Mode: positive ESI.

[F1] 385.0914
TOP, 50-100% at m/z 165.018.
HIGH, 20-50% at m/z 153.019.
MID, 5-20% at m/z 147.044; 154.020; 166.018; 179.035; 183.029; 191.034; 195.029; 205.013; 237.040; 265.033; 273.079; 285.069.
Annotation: Tentative composition C20H17O8+. (p = 0.85). tR 4.7 min.
Fragment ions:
- 147.044 C9H7O2+
- 165.018 C8H5O4+
- 183.029 C8H7O5+
- 191.034 C10H7O4+
- 195.029 C9H7O5+
- 237.040 C11H9O6+
- 265.033 C12H9O7+

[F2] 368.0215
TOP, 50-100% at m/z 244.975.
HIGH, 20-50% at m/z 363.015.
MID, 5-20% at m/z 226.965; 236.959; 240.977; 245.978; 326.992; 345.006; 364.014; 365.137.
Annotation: Reads as inorganic or metal-containing ion. (p = 0.80). tR 4.9 min.

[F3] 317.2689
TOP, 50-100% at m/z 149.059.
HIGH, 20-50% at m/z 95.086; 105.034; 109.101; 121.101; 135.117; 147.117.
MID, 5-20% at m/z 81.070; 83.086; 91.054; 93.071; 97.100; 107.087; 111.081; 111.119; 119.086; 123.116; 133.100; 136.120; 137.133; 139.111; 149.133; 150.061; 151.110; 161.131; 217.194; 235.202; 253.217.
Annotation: Tentative composition C18H37O4+. (p = 0.80). tR 6.4 min.
Ranked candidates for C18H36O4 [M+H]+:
- 10,13-dihydroxyoctadecanoic acid, CCCCCC(O)CCC(O)CCCCCCCCC(=O)O: 4%
- 7,8-dihydroxy stearic acid, CCCCCCCCCCC(O)C(O)CCCCCC(=O)O: 4%
- 9,10-Dihydroxystearic acid, CCCCCCCCC(O)C(O)CCCCCCCC(=O)O: 4%
- not listed: 88%
Fragment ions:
- 81.070 C6H9+
- 83.086 C6H11+
- 91.054 C7H7+
- 95.086 C7H11+
- 97.100 C7H13+
- 109.101 C8H13+
- 119.086 C9H11+
- 121.101 C9H13+
- 133.100 C10H13+
- 135.117 C10H15+
- 137.133 C10H17+
- 139.111 C9H15O+
- 147.117 C11H15+
- 149.133 C11H17+
- 217.194 C16H25+
- 253.217 C16H29O2+ (loss of C2H8O2)

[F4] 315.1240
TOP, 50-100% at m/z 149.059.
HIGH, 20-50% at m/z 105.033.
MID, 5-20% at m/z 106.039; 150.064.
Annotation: [M+H]+ of C18H18O5; probably Diethylene glycol dibenzoate, O=C(OCCOCCOC(=O)c1ccccc1)c1ccccc1 or a near isomer. (p = 0.89). tR 7.3 min.
Ranked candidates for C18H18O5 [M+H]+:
- Diethylene glycol dibenzoate, O=C(OCCOCCOC(=O)c1ccccc1)c1ccccc1: 42%
- not listed: 58%
Fragment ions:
- 105.033 C7H5O+
- 149.059 C9H9O2+

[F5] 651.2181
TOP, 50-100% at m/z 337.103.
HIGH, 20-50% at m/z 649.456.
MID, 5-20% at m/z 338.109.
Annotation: Tentative composition C36H36NaO10+. tR 7.7 min.

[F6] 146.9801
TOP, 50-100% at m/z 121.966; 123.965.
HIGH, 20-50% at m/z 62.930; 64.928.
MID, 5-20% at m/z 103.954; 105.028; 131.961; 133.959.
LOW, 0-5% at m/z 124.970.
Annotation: Reads as inorganic or metal-containing ion. (p = 0.80). tR 9.9 min.

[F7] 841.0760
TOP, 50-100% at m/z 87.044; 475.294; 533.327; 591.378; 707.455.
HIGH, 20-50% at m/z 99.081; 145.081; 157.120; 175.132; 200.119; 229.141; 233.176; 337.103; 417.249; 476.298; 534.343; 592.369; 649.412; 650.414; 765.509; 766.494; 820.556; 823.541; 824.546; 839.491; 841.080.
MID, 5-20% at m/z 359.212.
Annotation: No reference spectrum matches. No confident formula. Small ions: 99.081 C6H11O+, 87.044 C4H7O2+. tR 10.8 min.

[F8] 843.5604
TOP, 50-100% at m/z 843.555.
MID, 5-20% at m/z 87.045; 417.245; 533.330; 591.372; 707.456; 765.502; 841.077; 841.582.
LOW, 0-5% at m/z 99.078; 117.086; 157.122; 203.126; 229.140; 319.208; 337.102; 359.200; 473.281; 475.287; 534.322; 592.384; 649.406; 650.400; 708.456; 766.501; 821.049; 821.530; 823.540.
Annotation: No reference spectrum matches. No confident formula. Small ions: 87.045 C4H7O2+. tR 10.8 min.

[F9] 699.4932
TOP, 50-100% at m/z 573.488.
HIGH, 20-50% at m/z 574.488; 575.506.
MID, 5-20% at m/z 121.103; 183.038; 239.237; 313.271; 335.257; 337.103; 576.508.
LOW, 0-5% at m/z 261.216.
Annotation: [M+H]+ of C39H71O8P; a weak lead is CCC=CCC=CCC=CCCCCCCCC(=O)OC(COC(=O)CCCCCCCCCCCCCCC)COP(=O)(O)OCC or something close to it. Likely class: Glycerophospholipids. (p = 0.67). tR 10.9 min.
Ranked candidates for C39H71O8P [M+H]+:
- CCC=CCC=CCC=CCCCCCCCC(=O)OC(COC(=O)CCCCCCCCCCCCCCC)COP(=O)(O)OCC: 67%
- CCC=CCC=CCC=CCCCCCCCC(=O)OCC(COP(=O)(O)OCC)OC(=O)CCCCCCCCCCCCCCC (in silico): 4%
- not listed: 29%
Fragment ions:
- 239.237 C16H31O+
- 335.257 C21H35O3+
- 573.488 C37H65O4+

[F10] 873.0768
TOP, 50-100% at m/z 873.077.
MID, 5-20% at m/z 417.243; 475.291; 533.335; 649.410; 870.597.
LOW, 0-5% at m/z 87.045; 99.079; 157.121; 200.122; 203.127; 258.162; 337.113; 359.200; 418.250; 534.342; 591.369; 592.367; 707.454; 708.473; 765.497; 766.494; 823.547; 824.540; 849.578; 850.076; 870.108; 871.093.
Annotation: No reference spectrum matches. No confident formula. Small ions: 87.045 C4H7O2+. tR 11.0 min.

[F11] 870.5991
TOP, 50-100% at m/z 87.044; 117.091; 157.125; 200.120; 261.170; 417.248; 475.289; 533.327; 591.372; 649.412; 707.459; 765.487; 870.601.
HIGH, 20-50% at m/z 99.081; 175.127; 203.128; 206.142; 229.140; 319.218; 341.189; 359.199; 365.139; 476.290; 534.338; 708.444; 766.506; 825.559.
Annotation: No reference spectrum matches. No confident formula. Small ions: 117.091 C6H13O2+, 99.081 C6H11O+, 87.044 C4H7O2+. tR 11.0 min.

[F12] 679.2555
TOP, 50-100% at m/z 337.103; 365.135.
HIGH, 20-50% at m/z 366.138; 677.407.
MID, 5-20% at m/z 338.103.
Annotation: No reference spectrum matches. Tentative formulas, best first: C28H43N2O17+ (79% of fragment height). tR 12.7 min.

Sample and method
Source given for the study: food metagenome
Acquired on: maXis
Setting: food
Food type: Cucumber_raw
Method: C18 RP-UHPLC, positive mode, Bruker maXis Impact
Material: lemon cucumber
Extract: ethanol
Project: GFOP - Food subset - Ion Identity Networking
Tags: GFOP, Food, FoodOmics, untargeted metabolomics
